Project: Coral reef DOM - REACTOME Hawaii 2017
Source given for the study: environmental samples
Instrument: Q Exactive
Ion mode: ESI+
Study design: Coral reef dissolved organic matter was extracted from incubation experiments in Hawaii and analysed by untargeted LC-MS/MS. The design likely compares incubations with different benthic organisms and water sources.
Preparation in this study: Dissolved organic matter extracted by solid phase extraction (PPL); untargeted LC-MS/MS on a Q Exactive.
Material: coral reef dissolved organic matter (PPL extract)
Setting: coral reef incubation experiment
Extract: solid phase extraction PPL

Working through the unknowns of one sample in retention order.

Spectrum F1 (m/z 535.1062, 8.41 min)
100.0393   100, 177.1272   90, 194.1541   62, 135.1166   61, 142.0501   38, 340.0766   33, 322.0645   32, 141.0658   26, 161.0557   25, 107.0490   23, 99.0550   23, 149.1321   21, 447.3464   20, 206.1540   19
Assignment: By mass alone: 149.1321 C11H17+, 142.0501 C6H8NO3+, 141.0658 C6H9N2O2+, 135.1166 C10H15+, 100.0393 C4H6NO2+, 99.0550 C4H7N2O+. No confident formula. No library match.

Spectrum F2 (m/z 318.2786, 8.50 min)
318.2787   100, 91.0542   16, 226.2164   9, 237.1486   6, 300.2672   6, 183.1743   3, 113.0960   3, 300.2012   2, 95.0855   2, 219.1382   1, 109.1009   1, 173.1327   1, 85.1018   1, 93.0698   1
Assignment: By mass alone: 173.1327 C13H17+, 109.1009 C8H13+, 95.0855 C7H11+, 93.0698 C7H9+, 91.0542 C7H7+, 85.1018 C6H13+. Commonly read as 91.0542 (benzyl or tropylium), though other structures fit. No confident formula. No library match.

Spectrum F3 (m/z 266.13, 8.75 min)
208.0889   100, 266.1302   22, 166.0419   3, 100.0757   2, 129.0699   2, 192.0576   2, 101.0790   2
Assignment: No confident formula. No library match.

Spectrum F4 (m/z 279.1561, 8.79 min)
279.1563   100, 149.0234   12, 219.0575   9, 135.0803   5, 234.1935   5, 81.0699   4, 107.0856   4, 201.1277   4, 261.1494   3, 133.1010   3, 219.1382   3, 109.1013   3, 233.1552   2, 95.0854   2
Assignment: By mass alone: 109.1013 C8H13+, 107.0856 C8H11+, 95.0854 C7H11+, 81.0699 C6H9+. No confident formula. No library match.

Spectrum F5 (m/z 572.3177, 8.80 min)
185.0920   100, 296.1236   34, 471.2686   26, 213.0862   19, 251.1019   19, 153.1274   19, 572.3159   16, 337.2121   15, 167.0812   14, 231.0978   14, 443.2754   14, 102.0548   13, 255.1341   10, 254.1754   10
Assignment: By mass alone: 153.1274 C10H17O+, 102.0548 C4H8NO2+. No confident formula. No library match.

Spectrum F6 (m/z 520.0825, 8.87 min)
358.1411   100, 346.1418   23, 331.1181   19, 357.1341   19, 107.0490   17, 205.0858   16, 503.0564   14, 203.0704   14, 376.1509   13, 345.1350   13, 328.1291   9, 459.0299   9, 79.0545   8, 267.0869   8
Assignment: By mass alone: 79.0545 C6H7+. No confident formula. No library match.

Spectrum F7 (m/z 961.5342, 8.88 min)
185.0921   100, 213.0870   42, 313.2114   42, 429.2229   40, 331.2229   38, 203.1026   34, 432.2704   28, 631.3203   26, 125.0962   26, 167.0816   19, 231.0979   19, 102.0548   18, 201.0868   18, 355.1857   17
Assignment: By mass alone: 167.0816 C8H11N2O2+, 125.0962 C8H13O+, 102.0548 C4H8NO2+. No confident formula. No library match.

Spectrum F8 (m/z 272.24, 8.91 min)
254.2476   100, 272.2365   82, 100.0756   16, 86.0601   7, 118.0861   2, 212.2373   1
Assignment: No confident formula. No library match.

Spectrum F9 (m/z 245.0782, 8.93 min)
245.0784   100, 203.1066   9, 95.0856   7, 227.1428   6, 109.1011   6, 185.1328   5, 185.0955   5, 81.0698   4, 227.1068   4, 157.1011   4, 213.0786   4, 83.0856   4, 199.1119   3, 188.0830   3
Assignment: By mass alone: 109.1011 C8H13+, 95.0856 C7H11+, 83.0856 C6H11+, 81.0698 C6H9+. No confident formula. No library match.

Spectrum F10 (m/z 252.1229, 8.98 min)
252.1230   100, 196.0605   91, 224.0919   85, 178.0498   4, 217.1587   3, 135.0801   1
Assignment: No confident formula. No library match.

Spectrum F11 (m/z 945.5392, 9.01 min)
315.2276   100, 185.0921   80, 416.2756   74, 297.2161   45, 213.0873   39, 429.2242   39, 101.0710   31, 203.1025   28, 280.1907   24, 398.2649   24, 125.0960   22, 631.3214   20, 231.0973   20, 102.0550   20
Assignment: By mass alone: 102.0550 C4H8NO2+, 101.0710 C4H9N2O+. No confident formula. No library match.

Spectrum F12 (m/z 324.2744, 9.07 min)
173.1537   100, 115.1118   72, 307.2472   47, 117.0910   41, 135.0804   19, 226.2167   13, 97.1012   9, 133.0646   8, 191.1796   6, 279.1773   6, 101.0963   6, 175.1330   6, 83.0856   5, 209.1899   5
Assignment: By mass alone: 117.0910 C6H13O2+, 115.1118 C7H15O+, 101.0963 C6H13O+, 97.1012 C7H13+, 83.0856 C6H11+. No confident formula. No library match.

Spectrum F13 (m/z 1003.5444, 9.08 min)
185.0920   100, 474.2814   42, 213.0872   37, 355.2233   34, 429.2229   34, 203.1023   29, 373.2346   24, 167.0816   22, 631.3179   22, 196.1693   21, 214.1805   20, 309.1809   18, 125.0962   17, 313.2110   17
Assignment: By mass alone: 167.0816 C8H11N2O2+, 125.0962 C8H13O+. No confident formula. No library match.

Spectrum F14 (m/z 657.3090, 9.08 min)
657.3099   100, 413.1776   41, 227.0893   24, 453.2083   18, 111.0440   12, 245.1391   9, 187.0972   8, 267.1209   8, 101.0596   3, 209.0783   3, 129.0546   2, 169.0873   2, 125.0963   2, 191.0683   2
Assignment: By mass alone: 129.0546 C6H9O3+, 125.0963 C8H13O+, 111.0440 C6H7O2+, 101.0596 C5H9O2+. No confident formula. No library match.

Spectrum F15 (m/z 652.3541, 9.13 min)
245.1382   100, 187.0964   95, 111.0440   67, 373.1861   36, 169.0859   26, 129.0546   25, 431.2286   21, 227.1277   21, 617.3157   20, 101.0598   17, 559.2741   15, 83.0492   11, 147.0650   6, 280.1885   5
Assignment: By mass alone: 129.0546 C6H9O3+, 111.0440 C6H7O2+, 101.0598 C5H9O2+, 83.0492 C5H7O+. No confident formula. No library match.

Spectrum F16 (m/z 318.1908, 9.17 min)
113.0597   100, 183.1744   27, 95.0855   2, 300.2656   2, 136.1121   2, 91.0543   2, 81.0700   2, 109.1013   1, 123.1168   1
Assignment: By mass alone: 113.0597 C6H9O2+. No confident formula. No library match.

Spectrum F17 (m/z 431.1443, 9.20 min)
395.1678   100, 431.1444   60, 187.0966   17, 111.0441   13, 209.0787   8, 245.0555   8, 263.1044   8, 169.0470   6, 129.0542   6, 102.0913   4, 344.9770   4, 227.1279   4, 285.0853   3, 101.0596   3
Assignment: By mass alone: 111.0441 C6H7O2+. No confident formula. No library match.

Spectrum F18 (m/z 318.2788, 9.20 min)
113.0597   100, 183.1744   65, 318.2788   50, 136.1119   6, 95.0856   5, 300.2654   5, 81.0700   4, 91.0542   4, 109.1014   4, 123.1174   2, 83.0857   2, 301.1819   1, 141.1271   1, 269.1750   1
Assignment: By mass alone: 136.1119 C9H14N+, 113.0597 C6H9O2+, 95.0856 C7H11+. No confident formula. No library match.

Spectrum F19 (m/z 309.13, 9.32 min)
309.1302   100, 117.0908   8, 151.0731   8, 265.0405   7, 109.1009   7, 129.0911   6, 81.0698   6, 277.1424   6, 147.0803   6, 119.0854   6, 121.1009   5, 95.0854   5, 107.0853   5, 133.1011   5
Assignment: By mass alone: 133.1011 C10H13+, 129.0911 C7H13O2+, 121.1009 C9H13+, 119.0854 C9H11+, 109.1009 C8H13+, 107.0853 C8H11+, 95.0854 C7H11+, 81.0698 C6H9+. No confident formula. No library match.

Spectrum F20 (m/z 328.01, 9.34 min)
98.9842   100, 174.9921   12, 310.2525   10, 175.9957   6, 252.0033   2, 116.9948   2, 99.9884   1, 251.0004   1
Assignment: Tentative composition C9H19Cl3O4P+. The selected precursor is its M+1 isotope peak. (p = 0.76)

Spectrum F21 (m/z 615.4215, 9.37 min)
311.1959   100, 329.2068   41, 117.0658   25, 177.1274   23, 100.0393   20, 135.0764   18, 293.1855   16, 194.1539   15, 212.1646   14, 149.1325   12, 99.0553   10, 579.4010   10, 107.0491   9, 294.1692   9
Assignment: By mass alone: 149.1325 C11H17+, 117.0658 C4H9N2O2+, 107.0491 C7H7O+, 100.0393 C4H6NO2+, 99.0553 C4H7N2O+. No confident formula. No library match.

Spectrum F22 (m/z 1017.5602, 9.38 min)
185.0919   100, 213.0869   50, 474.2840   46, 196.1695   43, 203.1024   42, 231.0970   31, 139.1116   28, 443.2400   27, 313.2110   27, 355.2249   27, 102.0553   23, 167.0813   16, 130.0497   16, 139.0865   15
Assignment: By mass alone: 130.0497 C5H8NO3+, 102.0553 C4H8NO2+. No confident formula. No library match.

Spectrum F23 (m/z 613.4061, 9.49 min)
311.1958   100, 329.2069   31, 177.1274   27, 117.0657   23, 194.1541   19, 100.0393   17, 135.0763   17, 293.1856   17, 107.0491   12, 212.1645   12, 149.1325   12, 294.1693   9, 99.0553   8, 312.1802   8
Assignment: By mass alone: 149.1325 C11H17+, 117.0657 C4H9N2O2+, 107.0491 C7H7O+, 100.0393 C4H6NO2+, 99.0553 C4H7N2O+. No confident formula. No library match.

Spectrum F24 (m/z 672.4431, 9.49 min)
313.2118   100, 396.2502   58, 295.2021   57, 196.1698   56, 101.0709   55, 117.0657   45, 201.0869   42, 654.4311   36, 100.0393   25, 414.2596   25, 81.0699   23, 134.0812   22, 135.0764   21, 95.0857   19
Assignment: By mass alone: 134.0812 C5H12NO3+, 117.0657 C4H9N2O2+, 101.0709 C4H9N2O+, 100.0393 C4H6NO2+, 95.0857 C7H11+, 81.0699 C6H9+. No confident formula. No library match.

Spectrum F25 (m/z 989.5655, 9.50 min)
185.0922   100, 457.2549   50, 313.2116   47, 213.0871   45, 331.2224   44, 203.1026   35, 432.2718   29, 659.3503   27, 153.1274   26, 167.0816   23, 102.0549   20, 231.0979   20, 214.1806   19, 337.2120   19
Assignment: By mass alone: 167.0816 C8H11N2O2+, 153.1274 C10H17O+, 102.0549 C4H8NO2+. No confident formula. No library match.

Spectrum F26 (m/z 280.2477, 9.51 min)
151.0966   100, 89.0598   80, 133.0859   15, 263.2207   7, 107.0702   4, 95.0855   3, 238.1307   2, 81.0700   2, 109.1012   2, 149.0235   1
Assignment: No confident formula. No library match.

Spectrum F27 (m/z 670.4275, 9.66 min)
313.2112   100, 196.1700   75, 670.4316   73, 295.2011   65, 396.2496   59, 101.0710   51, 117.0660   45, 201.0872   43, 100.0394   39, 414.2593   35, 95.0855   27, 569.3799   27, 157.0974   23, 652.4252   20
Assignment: By mass alone: 157.0974 C7H13N2O2+, 117.0660 C4H9N2O2+, 101.0710 C4H9N2O+, 100.0394 C4H6NO2+, 95.0855 C7H11+. No confident formula. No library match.

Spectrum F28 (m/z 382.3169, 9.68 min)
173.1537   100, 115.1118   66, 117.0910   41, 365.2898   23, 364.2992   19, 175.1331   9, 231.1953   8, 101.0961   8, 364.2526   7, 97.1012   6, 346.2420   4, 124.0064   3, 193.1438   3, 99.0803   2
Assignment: By mass alone: 173.1537 C10H21O2+, 117.0910 C6H13O2+, 115.1118 C7H15O+, 101.0961 C6H13O+, 97.1012 C7H13+. No confident formula. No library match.

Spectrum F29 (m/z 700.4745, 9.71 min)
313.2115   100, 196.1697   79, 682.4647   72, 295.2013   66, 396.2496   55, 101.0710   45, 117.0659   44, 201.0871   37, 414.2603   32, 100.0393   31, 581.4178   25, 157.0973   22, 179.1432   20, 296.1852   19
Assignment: By mass alone: 157.0973 C7H13N2O2+, 117.0659 C4H9N2O2+, 101.0710 C4H9N2O+, 100.0393 C4H6NO2+. No confident formula. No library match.
